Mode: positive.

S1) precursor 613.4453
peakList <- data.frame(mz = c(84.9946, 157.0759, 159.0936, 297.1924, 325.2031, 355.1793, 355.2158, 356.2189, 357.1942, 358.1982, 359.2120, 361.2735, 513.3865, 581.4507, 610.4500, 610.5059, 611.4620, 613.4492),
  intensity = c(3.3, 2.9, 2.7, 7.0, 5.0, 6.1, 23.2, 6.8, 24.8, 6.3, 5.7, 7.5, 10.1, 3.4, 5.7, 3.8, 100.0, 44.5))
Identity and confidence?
Best ion formula, uncertain: C36H62NaO6+. A better scan would help confirm this. Some main peaks are unassigned, so the spectrum may be mixed. RT = 589 s

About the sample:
Source: Sarcophyton glaucum
Acquired on: maXis
This injection: extract: dichloromethane-methanol (1:1); latitude and longitude as deposited: 7.27 N, 134.53 E; material: soft coral tissue, dried; method: C18 reverse phase, ESI positive, maXis; genotype: clade F
Dataset: Sarcophyton coral samples from Palau
